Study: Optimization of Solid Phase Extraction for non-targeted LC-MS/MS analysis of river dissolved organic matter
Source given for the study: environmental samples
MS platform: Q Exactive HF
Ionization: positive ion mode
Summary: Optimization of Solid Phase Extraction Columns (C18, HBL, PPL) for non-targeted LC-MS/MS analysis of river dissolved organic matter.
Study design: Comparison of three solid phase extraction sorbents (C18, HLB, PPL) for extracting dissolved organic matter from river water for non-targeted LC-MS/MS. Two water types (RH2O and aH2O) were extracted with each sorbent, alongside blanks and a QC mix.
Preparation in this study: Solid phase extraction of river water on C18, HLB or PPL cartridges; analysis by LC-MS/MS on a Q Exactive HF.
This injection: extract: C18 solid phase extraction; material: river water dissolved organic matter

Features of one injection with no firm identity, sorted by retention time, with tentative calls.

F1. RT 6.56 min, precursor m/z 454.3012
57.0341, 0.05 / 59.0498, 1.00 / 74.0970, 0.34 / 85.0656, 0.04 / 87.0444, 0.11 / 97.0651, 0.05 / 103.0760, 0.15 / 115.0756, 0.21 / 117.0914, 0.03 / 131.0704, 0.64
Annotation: Ion formula probably C21H44NO9+. (p = 0.64).
Peak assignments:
  57.0341 C3H5O+
  59.0498 C3H7O+
  87.0444 C4H7O2+
  97.0651 C6H9O+
  103.0760 C5H11O2+
  115.0756 C6H11O2+
  131.0704 C6H11O3+

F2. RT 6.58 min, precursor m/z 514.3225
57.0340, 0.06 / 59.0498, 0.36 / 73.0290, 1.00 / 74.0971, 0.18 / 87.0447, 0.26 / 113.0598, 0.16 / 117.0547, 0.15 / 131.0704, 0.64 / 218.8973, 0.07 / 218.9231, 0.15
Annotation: Likely formula C23H44O11 ([M+NH4]+, ion C23H48NO11+). Likely class: Carboxylic acids and derivatives. (p = 0.79).
Peak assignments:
  57.0340 C3H5O+
  59.0498 C3H7O+
  73.0290 C3H5O2+
  87.0447 C4H7O2+
  113.0598 C6H9O2+
  117.0547 C5H9O3+
  131.0704 C6H11O3+

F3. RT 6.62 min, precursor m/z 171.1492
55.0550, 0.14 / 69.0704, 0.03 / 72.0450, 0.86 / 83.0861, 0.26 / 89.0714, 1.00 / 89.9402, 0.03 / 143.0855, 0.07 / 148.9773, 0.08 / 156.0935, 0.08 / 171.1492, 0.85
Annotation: Likely formula C9H18N2O ([M+H]+, ion C9H19N2O+). (p = 0.89).
Chance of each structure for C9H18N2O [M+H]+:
  3-Cyclohexyl-1,1-dimethylurea, CN(C)C(=O)NC1CCCCC1: 0.24
  not listed: 0.76
Peak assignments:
  55.0550 C4H7+
  72.0450 C3H6NO+ loss of C6H13N
  83.0861 C6H11+ loss of C3H8N2O
  89.0714 C3H9N2O+ loss of C6H10
  171.1492 C9H19N2O+ precursor

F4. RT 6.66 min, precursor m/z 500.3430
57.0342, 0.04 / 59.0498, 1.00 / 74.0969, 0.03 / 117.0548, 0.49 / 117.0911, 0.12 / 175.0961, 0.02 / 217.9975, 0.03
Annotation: Likely formula C23H46O10 ([M+NH4]+, ion C23H50NO10+). (p = 0.85).
Chance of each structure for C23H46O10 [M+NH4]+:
  CC(O)COC(C)COC(C)COC(C)COC(C)COC(C)COC(C)COCC(=O)O (in silico): 0.14
  CC(CO)OCC(C)OCC(C)OCC(C)OCC(C)OCC(C)OCC(C)OCC(=O)O (in silico): 0.04
  not listed: 0.82
Peak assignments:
  57.0342 C3H5O+
  59.0498 C3H7O+
  117.0548 C5H9O3+
  117.0911 C6H13O2+

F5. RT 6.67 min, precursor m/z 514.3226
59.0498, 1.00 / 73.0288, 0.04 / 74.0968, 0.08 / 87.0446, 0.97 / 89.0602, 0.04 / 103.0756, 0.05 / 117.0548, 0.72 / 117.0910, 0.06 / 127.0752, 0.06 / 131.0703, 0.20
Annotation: Likely formula C23H44O11 ([M+NH4]+, ion C23H48NO11+). (p = 0.85).
Peak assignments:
  59.0498 C3H7O+
  87.0446 C4H7O2+
  103.0756 C5H11O2+
  117.0548 C5H9O3+
  117.0910 C6H13O2+
  127.0752 C7H11O2+
  131.0703 C6H11O3+

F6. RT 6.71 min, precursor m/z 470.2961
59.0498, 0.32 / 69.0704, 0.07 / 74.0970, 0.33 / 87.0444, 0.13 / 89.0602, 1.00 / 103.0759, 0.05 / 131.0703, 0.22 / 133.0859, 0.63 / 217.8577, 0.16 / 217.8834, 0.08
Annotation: Ion formula probably C21H44NO10+. (p = 0.51).
Peak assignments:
  59.0498 C3H7O+
  69.0704 C5H9+
  87.0444 C4H7O2+
  89.0602 C4H9O2+
  103.0759 C5H11O2+
  131.0703 C6H11O3+
  133.0859 C6H13O3+

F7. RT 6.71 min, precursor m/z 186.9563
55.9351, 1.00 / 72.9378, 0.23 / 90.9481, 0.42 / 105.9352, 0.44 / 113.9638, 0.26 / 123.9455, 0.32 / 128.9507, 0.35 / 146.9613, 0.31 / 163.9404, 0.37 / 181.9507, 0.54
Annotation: Likely inorganic or metal-containing ion. (p = 0.80)

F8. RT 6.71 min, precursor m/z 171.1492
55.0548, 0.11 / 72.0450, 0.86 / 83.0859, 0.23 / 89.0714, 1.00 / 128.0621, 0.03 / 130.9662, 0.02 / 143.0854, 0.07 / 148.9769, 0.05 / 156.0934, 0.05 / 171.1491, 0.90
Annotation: Likely formula C9H18N2O ([M+H]+, ion C9H19N2O+). (p = 0.90).
Chance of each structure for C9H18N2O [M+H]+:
  3-Cyclohexyl-1,1-dimethylurea, CN(C)C(=O)NC1CCCCC1: 0.24
  not listed: 0.76
Peak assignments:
  55.0548 C4H7+
  72.0450 C3H6NO+ loss of C6H13N
  83.0859 C6H11+ loss of C3H8N2O
  89.0714 C3H9N2O+ loss of C6H10
  171.1491 C9H19N2O+ precursor

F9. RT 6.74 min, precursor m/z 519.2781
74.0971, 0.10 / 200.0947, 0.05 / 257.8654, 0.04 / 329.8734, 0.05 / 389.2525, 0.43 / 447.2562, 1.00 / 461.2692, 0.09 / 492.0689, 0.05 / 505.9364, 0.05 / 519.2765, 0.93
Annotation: Likely formula C23H44O11 ([M+Na]+, ion C23H44NaO11+). Another ion of the same compound would help confirm this. (p = 0.84).
Peak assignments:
  389.2525 C18H38NaO7+
  447.2562 C20H40NaO9+ loss of C3H4O2
  519.2765 C23H44NaO11+ precursor

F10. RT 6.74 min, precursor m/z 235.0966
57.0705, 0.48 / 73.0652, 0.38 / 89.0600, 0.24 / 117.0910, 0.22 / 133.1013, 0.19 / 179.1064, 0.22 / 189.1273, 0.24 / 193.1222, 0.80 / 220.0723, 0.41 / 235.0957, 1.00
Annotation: Ion formula probably C13H15O4+. (p = 0.81).
Peak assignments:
  57.0705 C4H9+
  73.0652 C4H9O+
  89.0600 C4H9O2+
  133.1013 C10H13+
  179.1064 C11H15O2+ loss of C2O2
  220.0723 C12H12O4+•
  235.0957 C13H15O4+ precursor

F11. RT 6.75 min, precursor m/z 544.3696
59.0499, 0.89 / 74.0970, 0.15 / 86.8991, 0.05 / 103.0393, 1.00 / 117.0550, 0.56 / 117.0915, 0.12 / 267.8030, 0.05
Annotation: Ion formula probably C25H54NO11+. (p = 0.66).
Peak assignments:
  59.0499 C3H7O+
  103.0393 C4H7O3+
  117.0550 C5H9O3+
  117.0915 C6H13O2+

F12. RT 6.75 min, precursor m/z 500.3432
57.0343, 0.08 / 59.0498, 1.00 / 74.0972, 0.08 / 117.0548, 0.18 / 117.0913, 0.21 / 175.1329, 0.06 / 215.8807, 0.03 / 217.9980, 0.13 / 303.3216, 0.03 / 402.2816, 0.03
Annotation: Likely formula C23H46O10 ([M+NH4]+, ion C23H50NO10+). (p = 0.82).
Chance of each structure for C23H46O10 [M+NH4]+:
  CC(O)COC(C)COC(C)COC(C)COC(C)COC(C)COC(C)COCC(=O)O (in silico): 0.14
  CC(CO)OCC(C)OCC(C)OCC(C)OCC(C)OCC(C)OCC(C)OCC(=O)O (in silico): 0.04
  not listed: 0.82
Peak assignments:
  57.0343 C3H5O+
  59.0498 C3H7O+
  117.0548 C5H9O3+
  117.0913 C6H13O2+
  175.1329 C9H19O3+

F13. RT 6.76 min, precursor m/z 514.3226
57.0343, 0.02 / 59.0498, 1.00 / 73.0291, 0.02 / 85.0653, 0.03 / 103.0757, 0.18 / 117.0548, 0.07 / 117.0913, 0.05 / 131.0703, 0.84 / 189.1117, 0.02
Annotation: Likely formula C23H44O11 ([M+NH4]+, ion C23H48NO11+). (p = 0.90).
Peak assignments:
  59.0498 C3H7O+
  103.0757 C5H11O2+
  117.0548 C5H9O3+
  117.0913 C6H13O2+
  131.0703 C6H11O3+

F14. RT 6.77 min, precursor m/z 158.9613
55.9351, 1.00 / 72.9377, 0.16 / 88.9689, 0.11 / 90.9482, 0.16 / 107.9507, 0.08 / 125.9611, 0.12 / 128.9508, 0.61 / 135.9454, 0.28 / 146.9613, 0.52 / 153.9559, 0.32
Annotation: Likely inorganic or metal-containing ion. (p = 0.80)

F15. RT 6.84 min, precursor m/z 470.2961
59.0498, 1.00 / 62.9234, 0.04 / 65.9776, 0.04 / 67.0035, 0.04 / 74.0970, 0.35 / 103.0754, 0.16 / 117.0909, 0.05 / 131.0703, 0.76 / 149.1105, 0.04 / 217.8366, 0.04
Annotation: Ion formula probably C21H44NO10+. (p = 0.82).
Peak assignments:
  59.0498 C3H7O+
  67.0035 H3O4+
  103.0754 C5H11O2+
  117.0909 C6H13O2+
  131.0703 C6H11O3+

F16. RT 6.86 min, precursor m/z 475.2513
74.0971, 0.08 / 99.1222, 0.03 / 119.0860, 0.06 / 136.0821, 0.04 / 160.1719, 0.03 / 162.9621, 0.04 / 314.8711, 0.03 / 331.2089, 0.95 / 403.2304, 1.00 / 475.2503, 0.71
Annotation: Ion formula probably C21H40NaO10+. (p = 0.56).
Peak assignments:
  119.0860 C9H11+
  331.2089 C15H32NaO6+
  403.2304 C18H36NaO8+ loss of C3H4O2
  475.2503 C21H40NaO10+ precursor

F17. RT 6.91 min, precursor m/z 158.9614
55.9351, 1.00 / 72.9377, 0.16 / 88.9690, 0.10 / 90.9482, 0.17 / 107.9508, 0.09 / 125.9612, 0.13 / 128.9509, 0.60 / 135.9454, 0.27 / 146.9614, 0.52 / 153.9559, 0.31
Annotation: Likely inorganic or metal-containing ion. (p = 0.80)

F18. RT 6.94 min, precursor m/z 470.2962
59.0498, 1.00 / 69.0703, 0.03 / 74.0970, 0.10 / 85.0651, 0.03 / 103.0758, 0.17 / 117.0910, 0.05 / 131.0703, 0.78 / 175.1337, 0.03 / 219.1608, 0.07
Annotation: Likely formula C21H40O10 ([M+NH4]+, ion C21H44NO10+). (p = 0.81).
Peak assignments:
  59.0498 C3H7O+
  103.0758 C5H11O2+
  117.0910 C6H13O2+
  131.0703 C6H11O3+

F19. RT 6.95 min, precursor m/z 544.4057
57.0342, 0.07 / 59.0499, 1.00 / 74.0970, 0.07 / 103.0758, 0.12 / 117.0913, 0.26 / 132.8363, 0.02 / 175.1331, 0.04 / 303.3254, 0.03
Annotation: Likely formula C26H54O10 ([M+NH4]+, ion C26H58NO10+). Likely class: Organooxygen compounds. (p = 0.85).
Chance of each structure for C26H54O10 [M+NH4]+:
  CC(O)COC(C)COC(C)COC(C)COC(C)COC(C)COC(C)COC(C)COCCO (in silico): 0.13
  CC(CO)OCC(C)OCC(C)OCC(C)OCC(C)OCC(C)OCC(C)OCC(C)OCCO (in silico): 0.07
  not listed: 0.80
Peak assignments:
  57.0342 C3H5O+
  59.0499 C3H7O+
  103.0758 C5H11O2+
  117.0913 C6H13O2+

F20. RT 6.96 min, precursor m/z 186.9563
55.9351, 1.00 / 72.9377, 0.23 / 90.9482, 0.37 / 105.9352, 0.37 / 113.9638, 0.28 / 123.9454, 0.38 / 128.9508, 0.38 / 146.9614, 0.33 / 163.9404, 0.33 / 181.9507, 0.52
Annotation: Likely inorganic or metal-containing ion. (p = 0.80)

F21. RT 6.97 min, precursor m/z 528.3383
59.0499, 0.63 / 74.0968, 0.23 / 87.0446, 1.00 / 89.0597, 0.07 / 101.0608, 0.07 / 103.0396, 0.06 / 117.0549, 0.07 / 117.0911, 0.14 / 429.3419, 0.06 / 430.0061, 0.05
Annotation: Ion formula probably C24H50NO11+. (p = 0.83).
Peak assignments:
  59.0499 C3H7O+
  87.0446 C4H7O2+
  89.0597 C4H9O2+
  103.0396 C4H7O3+
  117.0549 C5H9O3+
  117.0911 C6H13O2+

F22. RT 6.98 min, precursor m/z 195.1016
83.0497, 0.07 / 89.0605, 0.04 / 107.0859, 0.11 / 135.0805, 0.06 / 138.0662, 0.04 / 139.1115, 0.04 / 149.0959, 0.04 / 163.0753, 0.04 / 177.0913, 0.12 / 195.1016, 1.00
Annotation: Likely formula C11H14O3 ([M+H]+, ion C11H15O3+). (p = 0.84).
Chance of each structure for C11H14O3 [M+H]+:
  nectriapyrone, CC=C(C)c1cc(OC)c(C)c(=O)o1: 0.18
  6-methoxy-3,5-dimethyl-4-prop-2-enylpyran-2-one, C=CCc1c(C)c(OC)oc(=O)c1C: 0.06
  6-[(E)-but-2-en-2-yl]-2-methoxy-3-methylpyran-4-one, CC=C(C)c1cc(=O)c(C)c(OC)o1: 0.03
  not listed: 0.73
Peak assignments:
  83.0497 C5H7O+
  107.0859 C8H11+ loss of C3H4O3
  135.0805 C9H11O+ loss of C2H4O2
  139.1115 C9H15O+ loss of C2O2
  149.0959 C10H13O+ loss of CH2O2
  163.0753 C10H11O2+ loss of CH4O
  177.0913 C11H13O2+ loss of H2O
  195.1016 C11H15O3+ precursor

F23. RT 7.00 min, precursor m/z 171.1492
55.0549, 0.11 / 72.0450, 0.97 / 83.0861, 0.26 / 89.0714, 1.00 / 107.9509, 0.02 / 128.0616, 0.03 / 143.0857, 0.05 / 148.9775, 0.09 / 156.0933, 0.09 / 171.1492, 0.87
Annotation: Likely formula C9H18N2O ([M+H]+, ion C9H19N2O+). (p = 0.90).
Chance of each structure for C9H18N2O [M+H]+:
  3-Cyclohexyl-1,1-dimethylurea, CN(C)C(=O)NC1CCCCC1: 0.24
  not listed: 0.76
Peak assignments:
  55.0549 C4H7+
  72.0450 C3H6NO+ loss of C6H13N
  83.0861 C6H11+ loss of C3H8N2O
  89.0714 C3H9N2O+ loss of C6H10
  171.1492 C9H19N2O+ precursor

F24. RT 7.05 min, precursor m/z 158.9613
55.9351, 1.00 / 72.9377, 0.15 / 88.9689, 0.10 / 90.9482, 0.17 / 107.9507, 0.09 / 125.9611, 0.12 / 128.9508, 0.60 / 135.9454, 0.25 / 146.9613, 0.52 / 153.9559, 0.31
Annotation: Likely inorganic or metal-containing ion. (p = 0.80)

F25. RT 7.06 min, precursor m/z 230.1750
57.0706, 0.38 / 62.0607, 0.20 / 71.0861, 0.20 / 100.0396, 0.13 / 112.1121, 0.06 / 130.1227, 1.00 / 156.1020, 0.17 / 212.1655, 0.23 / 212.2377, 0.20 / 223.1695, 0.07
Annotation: [M+H]+ of C12H23NO3, probably Icaridin, CCC(C)OC(=O)N1CCCCC1CCO. Likely class: Piperidines. (p = 0.72).
Chance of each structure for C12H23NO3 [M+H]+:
  Icaridin, CCC(C)OC(=O)N1CCCCC1CCO: 0.72
  not listed: 0.28
Peak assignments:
  57.0706 C4H9+ from *C(C)CC
  62.0607 C2H8NO+
  71.0861 C5H11+
  100.0396 C4H6NO2+
  112.1121 C7H14N+
  130.1227 C7H16NO+ from *N1CCCCC1CCO
  156.1020 C8H14NO2+ from *C(=O)N1CCCCC1CCO
  212.1655 C12H22NO2+ loss of H2O

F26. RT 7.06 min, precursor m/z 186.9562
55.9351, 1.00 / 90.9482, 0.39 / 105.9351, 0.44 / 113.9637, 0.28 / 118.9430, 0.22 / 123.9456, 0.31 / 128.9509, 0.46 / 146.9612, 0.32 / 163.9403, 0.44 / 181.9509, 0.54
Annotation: Likely inorganic or metal-containing ion. (p = 0.80)

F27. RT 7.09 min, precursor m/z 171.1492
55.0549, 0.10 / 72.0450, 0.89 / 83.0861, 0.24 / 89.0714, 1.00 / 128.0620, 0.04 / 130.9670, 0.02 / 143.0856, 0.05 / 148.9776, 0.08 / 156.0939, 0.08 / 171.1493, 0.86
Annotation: Likely formula C9H18N2O ([M+H]+, ion C9H19N2O+). (p = 0.90).
Chance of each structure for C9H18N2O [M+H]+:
  3-Cyclohexyl-1,1-dimethylurea, CN(C)C(=O)NC1CCCCC1: 0.24
  not listed: 0.76
Peak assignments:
  55.0549 C4H7+
  72.0450 C3H6NO+ loss of C6H13N
  83.0861 C6H11+ loss of C3H8N2O
  89.0714 C3H9N2O+ loss of C6H10
  171.1493 C9H19N2O+ precursor

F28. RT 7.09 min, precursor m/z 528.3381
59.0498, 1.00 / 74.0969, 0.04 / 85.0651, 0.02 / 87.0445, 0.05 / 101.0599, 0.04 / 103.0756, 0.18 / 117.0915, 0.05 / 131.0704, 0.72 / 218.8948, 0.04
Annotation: Likely formula C24H46O11 ([M+NH4]+, ion C24H50NO11+). (p = 0.88).
Peak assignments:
  59.0498 C3H7O+
  87.0445 C4H7O2+
  103.0756 C5H11O2+
  117.0915 C6H13O2+
  131.0704 C6H11O3+

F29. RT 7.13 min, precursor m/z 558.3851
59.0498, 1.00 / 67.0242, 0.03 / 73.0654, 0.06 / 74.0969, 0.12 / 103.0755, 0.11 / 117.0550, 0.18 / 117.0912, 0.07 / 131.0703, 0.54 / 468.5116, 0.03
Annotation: Likely formula C26H52O11 ([M+NH4]+, ion C26H56NO11+). (p = 0.84).
Chance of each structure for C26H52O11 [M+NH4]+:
  CC(O)COC(C)COC(C)COC(C)COC(C)COC(C)COC(C)COC(C)COCC(=O)O (in silico): 0.11
  CC(CO)OCC(C)OCC(C)OCC(C)OCC(C)OCC(C)OCC(C)OCC(C)OCC(=O)O (in silico): 0.03
  not listed: 0.86
Peak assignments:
  59.0498 C3H7O+
  73.0654 C4H9O+
  103.0755 C5H11O2+
  117.0550 C5H9O3+
  117.0912 C6H13O2+
  131.0703 C6H11O3+

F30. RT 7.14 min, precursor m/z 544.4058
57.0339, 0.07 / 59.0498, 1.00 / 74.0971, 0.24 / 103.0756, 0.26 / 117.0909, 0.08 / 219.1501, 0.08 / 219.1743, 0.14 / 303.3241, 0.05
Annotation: Ion formula probably C26H58NO10+. (p = 0.85).
Peak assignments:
  57.0339 C3H5O+
  59.0498 C3H7O+
  103.0756 C5H11O2+
  117.0909 C6H13O2+
  219.1743 C15H23O+

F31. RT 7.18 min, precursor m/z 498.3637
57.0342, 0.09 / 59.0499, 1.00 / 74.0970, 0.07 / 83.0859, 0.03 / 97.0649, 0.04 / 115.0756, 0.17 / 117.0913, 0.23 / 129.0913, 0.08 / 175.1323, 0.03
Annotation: Likely formula C24H48O9 ([M+NH4]+, ion C24H52NO9+). Likely class: Organooxygen compounds. (p = 0.87).
Peak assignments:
  57.0342 C3H5O+
  59.0499 C3H7O+
  115.0756 C6H11O2+
  117.0913 C6H13O2+
  129.0913 C7H13O2+

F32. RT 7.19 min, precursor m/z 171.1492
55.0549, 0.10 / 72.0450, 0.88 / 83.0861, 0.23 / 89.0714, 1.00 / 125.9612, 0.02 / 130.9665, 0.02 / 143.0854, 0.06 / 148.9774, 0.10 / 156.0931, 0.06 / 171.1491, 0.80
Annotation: Likely formula C9H18N2O ([M+H]+, ion C9H19N2O+). (p = 0.90).
Chance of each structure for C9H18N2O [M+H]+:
  3-Cyclohexyl-1,1-dimethylurea, CN(C)C(=O)NC1CCCCC1: 0.24
  not listed: 0.76
Peak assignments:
  55.0549 C4H7+
  72.0450 C3H6NO+ loss of C6H13N
  83.0861 C6H11+ loss of C3H8N2O
  89.0714 C3H9N2O+ loss of C6H10
  171.1491 C9H19N2O+ precursor

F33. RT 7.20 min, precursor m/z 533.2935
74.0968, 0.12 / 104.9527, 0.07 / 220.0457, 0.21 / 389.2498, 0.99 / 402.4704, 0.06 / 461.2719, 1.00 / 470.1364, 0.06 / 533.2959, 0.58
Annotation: Ion formula probably C24H46NaO11+. This scan alone may not settle the call.

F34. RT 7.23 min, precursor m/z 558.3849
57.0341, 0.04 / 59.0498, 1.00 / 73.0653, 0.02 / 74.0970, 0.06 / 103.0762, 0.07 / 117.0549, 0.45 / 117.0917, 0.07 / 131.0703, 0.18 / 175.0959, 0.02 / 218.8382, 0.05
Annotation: Likely formula C26H52O11 ([M+NH4]+, ion C26H56NO11+). (p = 0.86).
Chance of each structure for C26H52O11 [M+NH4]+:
  CC(O)COC(C)COC(C)COC(C)COC(C)COC(C)COC(C)COC(C)COCC(=O)O (in silico): 0.11
  CC(CO)OCC(C)OCC(C)OCC(C)OCC(C)OCC(C)OCC(C)OCC(C)OCC(=O)O (in silico): 0.03
  not listed: 0.86
Peak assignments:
  57.0341 C3H5O+
  59.0498 C3H7O+
  103.0762 C5H11O2+
  117.0549 C5H9O3+
  117.0917 C6H13O2+
  131.0703 C6H11O3+
